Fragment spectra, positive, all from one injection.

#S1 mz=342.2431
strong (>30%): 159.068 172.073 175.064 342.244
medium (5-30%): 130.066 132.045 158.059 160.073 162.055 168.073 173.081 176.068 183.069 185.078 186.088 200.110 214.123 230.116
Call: The ion is C22H32NO2+. Retention 7.3 min.

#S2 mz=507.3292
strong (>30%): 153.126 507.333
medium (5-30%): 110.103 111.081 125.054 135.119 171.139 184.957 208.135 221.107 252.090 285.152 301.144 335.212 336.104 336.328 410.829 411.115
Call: Fragments with one fitting formula: 171.139 C10H19O2+, 111.081 C7H11O+. No formula scored well. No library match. Retention 7.6 min.

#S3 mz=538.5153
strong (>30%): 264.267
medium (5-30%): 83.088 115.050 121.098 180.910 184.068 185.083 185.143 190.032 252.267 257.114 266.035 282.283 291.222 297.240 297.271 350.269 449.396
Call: C34H68NO3+; most likely C34H67NO3 as [M+H]+. No structure assigned. A better scan would help confirm this. Estimated probability 0.80. Retention 7.9 min.
Annotated peaks: 252.267 C17H34N+; 264.267 C18H34N+; 297.240 C18H33O3+

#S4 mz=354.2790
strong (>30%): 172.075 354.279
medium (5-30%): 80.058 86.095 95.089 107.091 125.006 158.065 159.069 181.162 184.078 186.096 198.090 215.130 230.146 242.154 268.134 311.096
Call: Best ion formula, uncertain: C24H36NO+. Retention 8.0 min.

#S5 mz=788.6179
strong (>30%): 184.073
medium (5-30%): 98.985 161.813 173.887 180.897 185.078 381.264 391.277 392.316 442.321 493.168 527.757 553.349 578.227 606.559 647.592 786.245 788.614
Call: Best ion formula, uncertain: C44H87NO8P+. Estimated probability 0.74. Retention 8.1 min.
Annotated peaks: 184.073 C5H15NO4P+; 381.264 C22H37O5+; 392.316 C24H42NO3+; 788.614 C44H87NO8P+ precursor

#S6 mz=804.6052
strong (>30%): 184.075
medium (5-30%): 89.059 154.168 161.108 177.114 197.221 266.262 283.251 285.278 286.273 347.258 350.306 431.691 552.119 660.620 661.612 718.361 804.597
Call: A weak lead: PC 36:1;O, C44H86NO9P, [M+H]+. A better scan would help confirm this. Estimated probability 0.66. Retention 8.3 min.
Annotated peaks: 184.075 C12H10NO+; 285.278 C18H37O2+; 286.273 C17H36NO2+; 347.258 C22H35O3+; 350.306 C22H40NO2+; 661.612 C43H81O4+

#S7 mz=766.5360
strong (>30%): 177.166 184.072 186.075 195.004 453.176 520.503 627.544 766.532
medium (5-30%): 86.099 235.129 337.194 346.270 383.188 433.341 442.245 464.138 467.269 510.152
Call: Best ion formula, uncertain: C43H77NO8P+. Estimated probability 0.57. Retention 8.4 min.
Annotated peaks: 184.072 C5H15NO4P+; 186.075 C8H12NO4+; 195.004 C5H8O6P+; 433.341 C24H50O4P+; 766.532 C43H77NO8P+ precursor

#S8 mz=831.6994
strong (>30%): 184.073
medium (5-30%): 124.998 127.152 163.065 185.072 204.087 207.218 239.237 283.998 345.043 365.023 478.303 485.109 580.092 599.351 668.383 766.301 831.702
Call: Best ion formula, uncertain: C47H96N2O7P+. Retention 8.5 min.
Annotated peaks: 124.998 C4HN2O3+; 184.073 C5H15NO4P+; 239.237 C16H31O+; 831.702 C47H96N2O7P+ precursor

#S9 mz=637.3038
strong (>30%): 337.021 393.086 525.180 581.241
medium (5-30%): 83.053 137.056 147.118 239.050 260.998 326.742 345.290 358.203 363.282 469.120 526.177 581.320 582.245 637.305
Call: Best ion formula, uncertain: C23H46N6NaO13+. Estimated probability 0.69. Retention 8.8 min.
Chance of each structure for C23H46N6O13 [M+Na]+: Neomycin, NCC1OC(OC2C(CO)OC(OC3C(O)C(N)CC(N)C3OC3OC(CN)C(O)C(O)C3N)C2O)C(N)C(O)C1O 0.19; none of these 0.81
Annotated peaks: 147.118 C11H15+; 581.241 C19H38N6NaO13+ (loss of C4H8); 637.305 C23H46N6NaO13+ precursor

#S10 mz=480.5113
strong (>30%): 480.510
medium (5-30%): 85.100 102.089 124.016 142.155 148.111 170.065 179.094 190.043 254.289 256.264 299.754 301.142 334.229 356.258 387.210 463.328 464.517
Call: Best ion formula, uncertain: C32H66NO+. A better scan would help confirm this. Some main peaks are unassigned, so the spectrum may be mixed. Retention 8.9 min.

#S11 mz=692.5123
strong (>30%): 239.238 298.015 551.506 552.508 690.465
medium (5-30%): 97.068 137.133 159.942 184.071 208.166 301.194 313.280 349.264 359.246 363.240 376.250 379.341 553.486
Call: Fragments with one fitting formula: 137.133 C10H17+. No formula scored well. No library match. Retention 8.9 min.

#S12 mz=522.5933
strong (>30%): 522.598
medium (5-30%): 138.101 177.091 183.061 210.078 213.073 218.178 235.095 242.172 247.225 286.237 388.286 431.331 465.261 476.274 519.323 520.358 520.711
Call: Best ion formula, uncertain: C36H76N+. A better scan would help confirm this. Some main peaks are unassigned, so the spectrum may be mixed. Retention 9.2 min.

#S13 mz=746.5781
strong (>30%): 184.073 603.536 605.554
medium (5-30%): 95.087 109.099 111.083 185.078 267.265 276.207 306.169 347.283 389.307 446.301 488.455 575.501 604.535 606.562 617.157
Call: Neutral losses: C2H8NO4P to 605.554. Fragments with one fitting formula: 95.087 C7H11+. No formula scored well. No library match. Retention 9.3 min.

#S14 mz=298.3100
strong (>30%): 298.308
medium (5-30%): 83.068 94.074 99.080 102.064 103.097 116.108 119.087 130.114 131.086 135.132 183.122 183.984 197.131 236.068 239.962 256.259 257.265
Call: The ion is C19H40NO+. Retention 9.4 min.

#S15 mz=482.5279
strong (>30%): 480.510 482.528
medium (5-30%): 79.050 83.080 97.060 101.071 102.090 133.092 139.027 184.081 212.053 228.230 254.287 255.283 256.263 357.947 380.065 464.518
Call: Neutral losses: H2O to 464.518. Tentative formulas, best first: C32H68NO+ (score 0.71, explains 33%). The first would be C32H67NO as [M+H]+. If C32H68NO+: assigned ions: 464.518 C32H66N+, 256.263 C16H34NO+, 228.230 C14H30NO+, 102.090 C5H12NO+. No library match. Retention 9.6 min.

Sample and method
Organism: Pseudomonas aeruginosa
MS platform: maXis
Study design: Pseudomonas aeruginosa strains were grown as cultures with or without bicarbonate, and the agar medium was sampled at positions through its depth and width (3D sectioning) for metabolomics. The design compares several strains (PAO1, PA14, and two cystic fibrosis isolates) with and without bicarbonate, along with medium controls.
Treatment: bicarbonate
Strain: PACF09
Title: Bicarbonate and Pseudomonas 3D
Repository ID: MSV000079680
